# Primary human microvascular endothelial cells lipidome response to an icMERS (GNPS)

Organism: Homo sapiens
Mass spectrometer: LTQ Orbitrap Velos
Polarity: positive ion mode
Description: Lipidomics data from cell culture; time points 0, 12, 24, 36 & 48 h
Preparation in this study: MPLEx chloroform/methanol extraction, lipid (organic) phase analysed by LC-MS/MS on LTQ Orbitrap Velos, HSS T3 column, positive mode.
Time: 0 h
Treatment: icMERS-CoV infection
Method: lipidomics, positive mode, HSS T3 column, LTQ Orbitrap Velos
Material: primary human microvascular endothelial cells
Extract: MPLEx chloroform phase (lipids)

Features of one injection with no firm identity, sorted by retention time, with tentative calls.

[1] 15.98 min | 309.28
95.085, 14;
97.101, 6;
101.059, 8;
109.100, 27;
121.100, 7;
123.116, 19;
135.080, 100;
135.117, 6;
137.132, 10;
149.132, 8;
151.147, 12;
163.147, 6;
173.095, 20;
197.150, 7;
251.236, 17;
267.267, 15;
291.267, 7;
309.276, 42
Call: Small ions: 151.147 C11H19+, 149.132 C11H17+, 137.132 C10H17+, 135.117 C10H15+, 123.116 C9H15+, 109.100 C8H13+, 97.101 C7H13+, 95.085 C7H11+. Formula: undetermined. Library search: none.

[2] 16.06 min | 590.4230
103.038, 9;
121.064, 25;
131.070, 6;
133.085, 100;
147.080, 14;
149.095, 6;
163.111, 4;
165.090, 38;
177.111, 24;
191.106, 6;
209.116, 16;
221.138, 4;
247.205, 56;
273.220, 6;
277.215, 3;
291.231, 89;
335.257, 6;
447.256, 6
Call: Small ions: 103.038 C4H7O3+. Formula: undetermined. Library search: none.

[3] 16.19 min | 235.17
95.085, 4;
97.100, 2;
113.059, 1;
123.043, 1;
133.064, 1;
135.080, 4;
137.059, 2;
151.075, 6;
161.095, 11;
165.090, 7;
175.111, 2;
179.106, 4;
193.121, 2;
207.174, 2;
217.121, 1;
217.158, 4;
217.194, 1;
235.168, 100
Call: Small ions: 97.100 C7H13+, 95.085 C7H11+. Formula: undetermined. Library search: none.

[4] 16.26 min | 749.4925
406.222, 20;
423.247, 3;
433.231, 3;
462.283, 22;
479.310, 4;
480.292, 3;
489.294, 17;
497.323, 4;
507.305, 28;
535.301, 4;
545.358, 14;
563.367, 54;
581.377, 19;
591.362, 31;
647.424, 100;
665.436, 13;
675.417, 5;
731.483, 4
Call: Formula: undetermined. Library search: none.

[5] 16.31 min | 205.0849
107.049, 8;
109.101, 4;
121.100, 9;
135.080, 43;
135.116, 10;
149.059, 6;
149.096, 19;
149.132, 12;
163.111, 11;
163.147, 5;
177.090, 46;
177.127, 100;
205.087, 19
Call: Formula: undetermined. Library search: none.

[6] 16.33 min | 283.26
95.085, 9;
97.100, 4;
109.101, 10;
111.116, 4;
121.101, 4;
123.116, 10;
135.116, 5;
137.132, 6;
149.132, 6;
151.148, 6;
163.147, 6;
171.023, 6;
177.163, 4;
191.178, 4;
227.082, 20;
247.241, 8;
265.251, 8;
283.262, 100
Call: Formula: undetermined. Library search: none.

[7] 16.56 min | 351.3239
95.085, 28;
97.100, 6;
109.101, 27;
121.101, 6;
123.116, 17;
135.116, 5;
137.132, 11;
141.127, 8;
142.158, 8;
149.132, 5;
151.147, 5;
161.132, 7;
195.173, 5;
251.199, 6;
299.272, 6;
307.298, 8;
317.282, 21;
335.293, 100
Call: Small ions: 151.147 C11H19+, 142.158 C9H20N+, 137.132 C10H17+, 123.116 C9H15+, 121.101 C9H13+, 109.101 C8H13+, 97.100 C7H13+, 95.085 C7H11+. Formula: undetermined. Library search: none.

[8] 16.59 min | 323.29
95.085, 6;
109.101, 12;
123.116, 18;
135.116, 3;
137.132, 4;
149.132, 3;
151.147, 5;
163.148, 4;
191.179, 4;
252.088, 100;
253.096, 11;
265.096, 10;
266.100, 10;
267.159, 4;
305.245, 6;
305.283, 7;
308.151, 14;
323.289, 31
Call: Small ions: 123.116 C9H15+, 109.101 C8H13+, 95.085 C7H11+. Formula: undetermined. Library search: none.

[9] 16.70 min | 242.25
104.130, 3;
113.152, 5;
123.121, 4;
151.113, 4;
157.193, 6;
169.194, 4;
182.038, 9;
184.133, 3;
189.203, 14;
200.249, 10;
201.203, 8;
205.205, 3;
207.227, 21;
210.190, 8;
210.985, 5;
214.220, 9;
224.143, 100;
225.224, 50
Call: Formula: undetermined. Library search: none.

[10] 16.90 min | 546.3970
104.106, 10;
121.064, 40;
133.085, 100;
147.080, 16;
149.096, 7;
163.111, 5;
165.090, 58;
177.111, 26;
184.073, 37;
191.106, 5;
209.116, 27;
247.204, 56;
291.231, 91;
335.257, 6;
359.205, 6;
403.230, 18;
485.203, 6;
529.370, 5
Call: Small ions: 104.106 C5H14NO+. Formula: undetermined. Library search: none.

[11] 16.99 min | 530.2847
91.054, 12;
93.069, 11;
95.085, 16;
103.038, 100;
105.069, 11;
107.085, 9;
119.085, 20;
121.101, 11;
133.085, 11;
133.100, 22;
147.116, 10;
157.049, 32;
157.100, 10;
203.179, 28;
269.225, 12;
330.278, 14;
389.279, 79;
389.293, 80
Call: Small ions: 157.100 C12H13+, 147.116 C11H15+, 133.100 C10H13+, 121.101 C9H13+, 119.085 C9H11+, 107.085 C8H11+, 105.069 C8H9+, 103.038 C4H7O3+, 95.085 C7H11+, 93.069 C7H9+, 91.054 C7H7+. Formula: undetermined. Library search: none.

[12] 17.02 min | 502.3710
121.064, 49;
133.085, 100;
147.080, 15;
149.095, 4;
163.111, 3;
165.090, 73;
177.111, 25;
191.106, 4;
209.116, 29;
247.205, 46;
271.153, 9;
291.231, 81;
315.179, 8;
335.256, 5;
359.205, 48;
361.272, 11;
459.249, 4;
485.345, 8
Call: Formula: undetermined. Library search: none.

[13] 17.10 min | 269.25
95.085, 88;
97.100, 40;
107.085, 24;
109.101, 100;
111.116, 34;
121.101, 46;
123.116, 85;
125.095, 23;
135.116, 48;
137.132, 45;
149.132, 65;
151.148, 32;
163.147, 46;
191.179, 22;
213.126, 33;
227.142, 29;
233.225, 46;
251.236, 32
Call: Formula: undetermined. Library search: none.

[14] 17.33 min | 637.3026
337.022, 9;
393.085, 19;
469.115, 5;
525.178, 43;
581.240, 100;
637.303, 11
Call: Formula: undetermined. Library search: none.

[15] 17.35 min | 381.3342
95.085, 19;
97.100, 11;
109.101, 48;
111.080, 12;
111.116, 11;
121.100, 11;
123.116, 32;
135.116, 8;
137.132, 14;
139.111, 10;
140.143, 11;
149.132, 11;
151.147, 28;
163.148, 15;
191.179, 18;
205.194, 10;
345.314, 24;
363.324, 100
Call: Small ions: 163.148 C12H19+, 151.147 C11H19+, 149.132 C11H17+, 140.143 C9H18N+, 137.132 C10H17+, 135.116 C10H15+, 123.116 C9H15+, 121.100 C9H13+, 111.116 C8H15+, 109.101 C8H13+, 97.100 C7H13+, 95.085 C7H11+. Formula: undetermined. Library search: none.

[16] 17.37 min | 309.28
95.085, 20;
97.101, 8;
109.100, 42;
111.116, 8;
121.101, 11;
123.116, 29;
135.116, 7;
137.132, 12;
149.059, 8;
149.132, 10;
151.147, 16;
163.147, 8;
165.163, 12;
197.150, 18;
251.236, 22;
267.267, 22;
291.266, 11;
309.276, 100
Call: Small ions: 151.147 C11H19+, 149.132 C11H17+, 137.132 C10H17+, 135.116 C10H15+, 123.116 C9H15+, 121.101 C9H13+, 111.116 C8H15+, 109.100 C8H13+, 97.101 C7H13+, 95.085 C7H11+. Formula: undetermined. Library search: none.

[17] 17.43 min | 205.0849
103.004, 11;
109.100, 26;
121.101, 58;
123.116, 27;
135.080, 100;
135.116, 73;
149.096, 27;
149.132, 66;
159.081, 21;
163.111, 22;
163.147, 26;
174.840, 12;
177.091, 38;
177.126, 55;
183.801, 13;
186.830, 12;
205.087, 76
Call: Small ions: 149.096 C10H13O+. Formula: undetermined. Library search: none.

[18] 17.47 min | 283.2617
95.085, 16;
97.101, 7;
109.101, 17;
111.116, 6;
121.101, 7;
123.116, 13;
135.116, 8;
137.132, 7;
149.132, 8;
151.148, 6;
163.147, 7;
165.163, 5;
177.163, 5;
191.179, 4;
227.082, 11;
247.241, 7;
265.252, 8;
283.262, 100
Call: Small ions: 165.163 C12H21+, 151.148 C11H19+, 137.132 C10H17+, 123.116 C9H15+, 111.116 C8H15+, 109.101 C8H13+, 97.101 C7H13+, 95.085 C7H11+. Formula: undetermined. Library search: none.

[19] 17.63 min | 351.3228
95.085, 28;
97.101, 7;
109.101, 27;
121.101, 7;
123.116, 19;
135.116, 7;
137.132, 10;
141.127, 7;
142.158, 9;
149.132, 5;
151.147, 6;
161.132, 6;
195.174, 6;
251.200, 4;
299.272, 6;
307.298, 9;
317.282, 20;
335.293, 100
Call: Small ions: 151.147 C11H19+, 149.132 C11H17+, 142.158 C9H20N+, 137.132 C10H17+, 135.116 C10H15+, 123.116 C9H15+, 121.101 C9H13+, 109.101 C8H13+, 97.101 C7H13+, 95.085 C7H11+. Formula: undetermined. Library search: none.

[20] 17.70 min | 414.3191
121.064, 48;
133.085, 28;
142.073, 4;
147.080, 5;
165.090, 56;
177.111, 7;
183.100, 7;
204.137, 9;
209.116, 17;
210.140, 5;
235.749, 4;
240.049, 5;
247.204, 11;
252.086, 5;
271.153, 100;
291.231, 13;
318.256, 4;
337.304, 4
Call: Formula: undetermined. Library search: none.

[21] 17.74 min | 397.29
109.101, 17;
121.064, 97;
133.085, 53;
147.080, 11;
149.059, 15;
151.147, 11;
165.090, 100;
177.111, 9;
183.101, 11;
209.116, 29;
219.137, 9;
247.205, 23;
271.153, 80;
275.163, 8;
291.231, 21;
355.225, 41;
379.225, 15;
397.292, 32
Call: Small ions: 151.147 C11H19+, 109.101 C8H13+. Formula: undetermined. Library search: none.

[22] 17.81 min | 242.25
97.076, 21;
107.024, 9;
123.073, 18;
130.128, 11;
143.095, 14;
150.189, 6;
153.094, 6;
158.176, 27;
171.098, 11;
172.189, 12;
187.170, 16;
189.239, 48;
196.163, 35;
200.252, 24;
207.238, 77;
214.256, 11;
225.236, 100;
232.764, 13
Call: Formula: undetermined. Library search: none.

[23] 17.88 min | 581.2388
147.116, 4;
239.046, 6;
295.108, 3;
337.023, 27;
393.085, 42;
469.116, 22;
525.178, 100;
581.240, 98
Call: Formula: undetermined. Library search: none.

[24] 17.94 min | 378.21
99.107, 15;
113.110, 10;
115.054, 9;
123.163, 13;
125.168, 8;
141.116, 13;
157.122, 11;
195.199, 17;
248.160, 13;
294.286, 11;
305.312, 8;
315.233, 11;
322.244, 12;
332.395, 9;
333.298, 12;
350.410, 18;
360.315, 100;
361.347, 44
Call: Small ions: 157.122 C9H17O2+, 115.054 C9H7+. Formula: undetermined. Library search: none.

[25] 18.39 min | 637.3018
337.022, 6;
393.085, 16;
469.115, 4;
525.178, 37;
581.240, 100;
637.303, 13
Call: Formula: undetermined. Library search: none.
